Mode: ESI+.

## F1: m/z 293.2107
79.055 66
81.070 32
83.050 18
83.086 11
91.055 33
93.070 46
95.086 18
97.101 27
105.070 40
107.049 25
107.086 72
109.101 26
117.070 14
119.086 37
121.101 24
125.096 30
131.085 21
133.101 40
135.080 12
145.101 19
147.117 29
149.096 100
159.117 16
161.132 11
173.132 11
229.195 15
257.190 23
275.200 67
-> A weak lead: FA 18:4;O, C18H28O3, [M+H]+. (p = 0.54). Observed at 6.0 min.
Peaks: m/z 79.055 C6H7+; m/z 81.070 C6H9+; m/z 83.050 C5H7O+; m/z 83.086 C6H11+; m/z 91.055 C7H7+; m/z 93.070 C7H9+; m/z 95.086 C7H11+; m/z 97.101 C7H13+; m/z 105.070 C8H9+; m/z 107.049 C7H7O+; m/z 107.086 C8H11+; m/z 109.101 C8H13+; m/z 117.070 C9H9+; m/z 119.086 C9H11+; m/z 121.101 C9H13+; m/z 125.096 C8H13O+; m/z 131.085 C10H11+; m/z 133.101 C10H13+; m/z 135.080 C9H11O+; m/z 145.101 C11H13+; m/z 147.117 C11H15+; m/z 149.096 C10H13O+; m/z 159.117 C12H15+; m/z 161.132 C12H17+; m/z 173.132 C13H17+; m/z 229.195 C17H25+ (CH2O2 + H2O lost); m/z 257.190 C18H25O+ (2 H2O lost); m/z 275.200 C18H27O2+ (H2O lost)

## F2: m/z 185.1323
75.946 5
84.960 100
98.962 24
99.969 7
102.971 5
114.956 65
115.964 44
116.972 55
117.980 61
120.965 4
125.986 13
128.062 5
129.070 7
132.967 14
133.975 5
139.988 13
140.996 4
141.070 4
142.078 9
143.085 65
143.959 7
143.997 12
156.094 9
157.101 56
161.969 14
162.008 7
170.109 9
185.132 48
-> Ion formula probably C14H17+. A better scan would help confirm this. Much of the strong signal is not assigned to this ion. Observed at 6.0 min.

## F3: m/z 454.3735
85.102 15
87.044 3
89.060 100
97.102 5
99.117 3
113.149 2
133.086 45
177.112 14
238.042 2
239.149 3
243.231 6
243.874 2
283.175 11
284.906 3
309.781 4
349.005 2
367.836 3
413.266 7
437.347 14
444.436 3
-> Tentatively CCCCCCCCCCCOCCOCCOCCOCCOCCOCCO or a related isomer (C23H48O7, [M+NH4]+). Class: Organooxygen compounds. (p = 0.65). Observed at 6.7 min.
Peaks: m/z 85.102 C6H13+; m/z 89.060 C4H9O2+; m/z 97.102 C7H13+; m/z 133.086 C6H13O3+; m/z 177.112 C8H17O4+; m/z 283.175 C12H27O7+; m/z 437.347 C23H49O7+ (NH3 lost)
Possible structures for C23H48O7 [M+NH4]+ (probability): CCCCCCCCCCCOCCOCCOCCOCCOCCOCCO (0.65); other (0.35)

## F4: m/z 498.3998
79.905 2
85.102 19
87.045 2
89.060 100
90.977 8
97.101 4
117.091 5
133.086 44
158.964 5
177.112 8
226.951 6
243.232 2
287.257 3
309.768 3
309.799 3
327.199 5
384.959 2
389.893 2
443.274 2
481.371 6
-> Tentatively CCCCCCCCCCCOCCOCCOCCOCCOCCOCCOCCO or a related isomer (C25H52O8, [M+NH4]+). Class: Organooxygen compounds. (p = 0.67). Observed at 6.6 min.
Peaks: m/z 85.102 C6H13+; m/z 89.060 C4H9O2+; m/z 117.091 C6H13O2+; m/z 133.086 C6H13O3+; m/z 177.112 C8H17O4+
Possible structures for C25H52O8 [M+NH4]+ (probability): CCCCCCCCCCCOCCOCCOCCOCCOCCOCCOCCO (0.67); other (0.33)

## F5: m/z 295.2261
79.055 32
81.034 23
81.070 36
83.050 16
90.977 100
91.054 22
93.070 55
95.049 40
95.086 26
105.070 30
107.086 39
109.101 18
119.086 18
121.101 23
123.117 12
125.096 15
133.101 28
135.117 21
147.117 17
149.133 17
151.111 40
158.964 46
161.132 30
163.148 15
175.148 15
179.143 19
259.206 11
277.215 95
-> Composition C18H31O3+; not identified further. (p = 1.00). Observed at 6.6 min.
Peaks: m/z 79.055 C6H7+; m/z 81.034 C5H5O+; m/z 81.070 C6H9+; m/z 83.050 C5H7O+; m/z 91.054 C7H7+; m/z 93.070 C7H9+; m/z 95.049 C6H7O+; m/z 95.086 C7H11+; m/z 105.070 C8H9+; m/z 107.086 C8H11+; m/z 109.101 C8H13+; m/z 119.086 C9H11+; m/z 121.101 C9H13+; m/z 123.117 C9H15+; m/z 125.096 C8H13O+; m/z 133.101 C10H13+; m/z 135.117 C10H15+; m/z 147.117 C11H15+; m/z 149.133 C11H17+; m/z 151.111 C10H15O+; m/z 161.132 C12H17+; m/z 163.148 C12H19+; m/z 175.148 C13H19+; m/z 179.143 C12H19O+; m/z 259.206 C18H27O+ (2 H2O lost)

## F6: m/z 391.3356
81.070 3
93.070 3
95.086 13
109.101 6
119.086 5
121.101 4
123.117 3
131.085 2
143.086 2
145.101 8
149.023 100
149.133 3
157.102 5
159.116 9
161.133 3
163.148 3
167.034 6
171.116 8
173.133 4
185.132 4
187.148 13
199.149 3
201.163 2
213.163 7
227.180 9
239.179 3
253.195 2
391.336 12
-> Ion formula probably C29H43+. May be an in-source fragment. Much of the strong signal is not assigned to this ion. Observed at 6.6 min.

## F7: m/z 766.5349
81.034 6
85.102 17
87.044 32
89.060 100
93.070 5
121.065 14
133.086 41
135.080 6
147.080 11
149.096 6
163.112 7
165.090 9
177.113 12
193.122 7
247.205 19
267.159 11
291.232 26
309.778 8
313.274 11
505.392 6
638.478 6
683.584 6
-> By mass alone: 163.112 C11H15O+, 149.096 C10H13O+, 135.080 C9H11O+, 133.086 C6H13O3+, 121.065 C8H9O+, 93.070 C7H9+, 89.060 C4H9O2+, 87.044 C4H7O2+. Often a marker: 133.086 (polyethylene glycol unit), 89.060 (polyethylene glycol unit); isomers are possible. No confident formula. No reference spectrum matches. Observed at 6.7 min.

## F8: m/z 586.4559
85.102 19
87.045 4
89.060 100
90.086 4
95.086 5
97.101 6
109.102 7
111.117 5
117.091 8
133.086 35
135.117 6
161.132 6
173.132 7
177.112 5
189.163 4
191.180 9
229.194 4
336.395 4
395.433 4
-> By mass alone: 173.132 C13H17+, 161.132 C12H17+, 135.117 C10H15+, 133.086 C6H13O3+, 117.091 C6H13O2+, 111.117 C8H15+, 109.102 C8H13+, 97.101 C7H13+, 89.060 C4H9O2+. Often a marker: 133.086 (polyethylene glycol unit), 89.060 (polyethylene glycol unit); isomers are possible. No confident formula. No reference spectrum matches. Observed at 6.6 min.

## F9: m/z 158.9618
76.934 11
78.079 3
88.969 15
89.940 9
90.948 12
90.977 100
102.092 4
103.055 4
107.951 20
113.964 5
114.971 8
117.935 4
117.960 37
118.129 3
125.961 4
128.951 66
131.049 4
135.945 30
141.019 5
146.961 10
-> Reads as inorganic or metal-containing ion. (p = 0.80). Observed at 5.9 min.

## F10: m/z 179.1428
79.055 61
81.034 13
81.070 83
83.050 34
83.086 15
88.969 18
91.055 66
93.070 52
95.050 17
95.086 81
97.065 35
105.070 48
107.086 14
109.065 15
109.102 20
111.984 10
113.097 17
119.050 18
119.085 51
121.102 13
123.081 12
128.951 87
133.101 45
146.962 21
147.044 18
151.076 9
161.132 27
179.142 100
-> Composition C12H19O+; not identified further. May be an in-source fragment. (p = 1.00). Observed at 6.4 min.
Peaks: m/z 79.055 C6H7+; m/z 81.034 C5H5O+ (C7H14 lost); m/z 81.070 C6H9+ (C6H10O lost); m/z 83.050 C5H7O+ (C7H12 lost); m/z 83.086 C6H11+ (C6H8O lost); m/z 91.055 C7H7+ (C5H12O lost); m/z 93.070 C7H9+ (C5H10O lost); m/z 95.050 C6H7O+ (C6H12 lost); m/z 95.086 C7H11+ (C5H8O lost); m/z 97.065 C6H9O+ (C6H10 lost); m/z 105.070 C8H9+ (C4H10O lost); m/z 107.086 C8H11+ (C4H8O lost); m/z 109.065 C7H9O+ (C5H10 lost); m/z 109.102 C8H13+ (C4H6O lost); m/z 113.097 C7H13O+ (C5H6 lost); m/z 119.085 C9H11+ (C3H8O lost); m/z 121.102 C9H13+ (C3H6O lost); m/z 123.081 C8H11O+ (C4H8 lost); m/z 133.101 C10H13+ (C2H6O lost); m/z 161.132 C12H17+ (H2O lost); m/z 179.142 C12H19O+ precursor

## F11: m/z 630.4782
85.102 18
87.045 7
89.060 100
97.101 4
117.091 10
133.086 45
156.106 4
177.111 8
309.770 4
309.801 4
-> Tentatively CCCCCCCCCCCOCCOCCOCCOCCOCCOCCOCCOCCOCCOCCO or a related isomer (C31H64O11, [M+NH4]+). Class: Organooxygen compounds. (p = 0.58). Observed at 6.5 min.
Peaks: m/z 85.102 C6H13+; m/z 87.045 C4H7O2+; m/z 89.060 C4H9O2+; m/z 117.091 C6H13O2+; m/z 133.086 C6H13O3+
Possible structures for C31H64O11 [M+NH4]+ (probability): CCCCCCCCCCCOCCOCCOCCOCCOCCOCCOCCOCCOCCOCCO (0.58); other (0.42)

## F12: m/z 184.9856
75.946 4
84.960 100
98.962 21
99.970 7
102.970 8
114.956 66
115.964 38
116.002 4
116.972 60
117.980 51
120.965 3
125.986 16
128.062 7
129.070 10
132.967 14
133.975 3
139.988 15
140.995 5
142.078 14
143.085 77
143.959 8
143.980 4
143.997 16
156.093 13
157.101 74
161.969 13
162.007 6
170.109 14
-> Reads as inorganic or metal-containing ion. (p = 0.80). Observed at 6.0 min.

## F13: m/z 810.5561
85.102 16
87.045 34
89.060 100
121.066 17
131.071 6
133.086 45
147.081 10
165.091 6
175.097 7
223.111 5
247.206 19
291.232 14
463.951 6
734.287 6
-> Tentatively CCCCCCCCCc1ccc(OCCOCCOCCOCCOCCOCCOCCOCCOCCOCCOCCOCCOCCO)cc1 or a related isomer (C41H76O14, [M+NH4]+). (p = 0.52). Observed at 6.6 min.
Peaks: m/z 85.102 C6H13+; m/z 87.045 C4H7O2+; m/z 89.060 C4H9O2+; m/z 121.066 C8H9O+; m/z 131.071 C6H11O3+; m/z 133.086 C6H13O3+; m/z 147.081 C10H11O+; m/z 165.091 C10H13O2+; m/z 175.097 C8H15O4+; m/z 223.111 C16H15O+; m/z 247.206 C17H27O+; m/z 291.232 C19H31O2+
Possible structures for C41H76O14 [M+NH4]+ (probability): CCCCCCCCCc1ccc(OCCOCCOCCOCCOCCOCCOCCOCCOCCOCCOCCOCCOCCO)cc1 (0.23); CCCCCCC(C)(C)c1ccc(OCCOCCOCCOCCOCCOCCOCCOCCOCCOCCOCCOCCOCCO)cc1 (0.05); CCC(C)CCC(CC)c1ccc(OCCOCCOCCOCCOCCOCCOCCOCCOCCOCCOCCOCCOCCO)cc1 (0.05); CCCCCC(C)(CC)c1ccc(OCCOCCOCCOCCOCCOCCOCCOCCOCCOCCOCCOCCOCCO)cc1 (0.03); other (0.64)

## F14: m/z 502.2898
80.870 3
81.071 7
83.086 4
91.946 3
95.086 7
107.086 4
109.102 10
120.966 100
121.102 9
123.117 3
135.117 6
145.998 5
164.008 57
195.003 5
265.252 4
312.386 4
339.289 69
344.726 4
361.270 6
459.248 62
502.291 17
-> Composition C23H46NNaO7P+; not identified further. Class: Glycerophospholipids. (p = 1.00). Observed at 5.8 min.
Peaks: m/z 81.071 C6H9+; m/z 83.086 C6H11+; m/z 95.086 C7H11+; m/z 107.086 C8H11+; m/z 109.102 C8H13+; m/z 121.102 C9H13+; m/z 135.117 C10H15+; m/z 145.998 C2H6NNaO3P+; m/z 164.008 C2H8NNaO4P+; m/z 195.003 C3H9NaO6P+; m/z 339.289 C21H39O3+; m/z 459.248 C21H41NaO7P+ (C2H5N lost); m/z 502.291 C23H46NNaO7P+ precursor

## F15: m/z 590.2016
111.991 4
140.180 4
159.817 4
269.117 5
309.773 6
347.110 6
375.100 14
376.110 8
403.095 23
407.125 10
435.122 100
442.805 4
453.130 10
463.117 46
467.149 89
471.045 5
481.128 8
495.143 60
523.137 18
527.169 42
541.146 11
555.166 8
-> Ion C32H32NO10+, likely [M+NH4]+ of C32H28O10; structure open. Observed at 5.9 min.

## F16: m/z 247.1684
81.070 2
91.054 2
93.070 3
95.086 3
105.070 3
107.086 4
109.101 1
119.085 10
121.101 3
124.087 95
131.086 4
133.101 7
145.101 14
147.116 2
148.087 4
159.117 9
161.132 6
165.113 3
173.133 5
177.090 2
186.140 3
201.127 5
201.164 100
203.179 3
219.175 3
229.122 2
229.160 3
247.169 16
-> Ion formula probably C16H23O2+. Another ion of the same compound would help confirm this. (p = 0.59). Observed at 6.6 min.
Peaks: m/z 119.085 C9H11+; m/z 131.086 C10H11+; m/z 133.101 C10H13+; m/z 145.101 C11H13+; m/z 159.117 C12H15+ (C4H8O2 lost); m/z 161.132 C12H17+ (C4H6O2 lost); m/z 173.133 C13H17+ (C3H6O2 lost); m/z 201.127 C14H17O+ (C2H6O lost); m/z 201.164 C15H21+ (CH2O2 lost); m/z 247.169 C16H23O2+ precursor

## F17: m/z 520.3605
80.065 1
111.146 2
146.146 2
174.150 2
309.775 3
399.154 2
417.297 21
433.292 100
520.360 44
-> Ion formula probably C28H51NNaO6+. A better scan would help confirm this. (p = 0.76). Observed at 5.8 min.
Peaks: m/z 417.297 C24H42NaO4+; m/z 433.292 C24H42NaO5+ (C4H9NO lost); m/z 520.360 C28H51NNaO6+ precursor

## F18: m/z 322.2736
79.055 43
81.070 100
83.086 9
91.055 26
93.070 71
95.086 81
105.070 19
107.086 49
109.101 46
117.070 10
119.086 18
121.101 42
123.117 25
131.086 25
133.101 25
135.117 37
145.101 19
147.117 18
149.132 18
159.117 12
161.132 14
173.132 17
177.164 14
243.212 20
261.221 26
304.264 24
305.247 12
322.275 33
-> A weak lead: NAE 18:3, C20H35NO2, [M+H]+. (p = 0.58). Observed at 6.4 min.
Peaks: m/z 79.055 C6H7+; m/z 81.070 C6H9+; m/z 83.086 C6H11+; m/z 91.055 C7H7+; m/z 93.070 C7H9+; m/z 95.086 C7H11+; m/z 105.070 C8H9+; m/z 107.086 C8H11+; m/z 109.101 C8H13+; m/z 117.070 C9H9+; m/z 119.086 C9H11+; m/z 121.101 C9H13+; m/z 123.117 C9H15+; m/z 131.086 C10H11+; m/z 133.101 C10H13+; m/z 135.117 C10H15+; m/z 145.101 C11H13+; m/z 147.117 C11H15+; m/z 149.132 C11H17+; m/z 159.117 C12H15+; m/z 161.132 C12H17+; m/z 173.132 C13H17+; m/z 177.164 C13H21+; m/z 243.212 C18H27+ (C2H9NO2 lost); m/z 261.221 C18H29O+ (C2H7NO lost); m/z 304.264 C20H34NO+ (H2O lost); m/z 322.275 C20H36NO2+ precursor

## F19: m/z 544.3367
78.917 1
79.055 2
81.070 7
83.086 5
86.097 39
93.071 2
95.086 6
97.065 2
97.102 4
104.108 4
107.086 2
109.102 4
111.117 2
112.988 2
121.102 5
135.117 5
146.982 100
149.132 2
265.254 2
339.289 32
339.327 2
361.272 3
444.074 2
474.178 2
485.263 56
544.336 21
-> Likely the lipid LPC 18:1 (C26H52NO7P, [M+Na]+). (p = 0.89). Observed at 5.9 min.
Peaks: m/z 81.070 C6H9+; m/z 83.086 C6H11+; m/z 86.097 C5H12N+; m/z 95.086 C7H11+; m/z 97.102 C7H13+; m/z 121.102 C9H13+; m/z 135.117 C10H15+; m/z 146.982 C2H5NaO4P+; m/z 339.289 C21H39O3+; m/z 485.263 C23H43NaO7P+ (C3H9N lost); m/z 544.336 C26H52NNaO7P+ precursor

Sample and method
Organism or sample type: Stachytarpheta cayennensis
Instrument: Q Exactive
Method: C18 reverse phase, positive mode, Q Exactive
Latitude and longitude as deposited: 21.62 N, 158.01 W
Material: plant
Extract: methanol-water (4:1)
Data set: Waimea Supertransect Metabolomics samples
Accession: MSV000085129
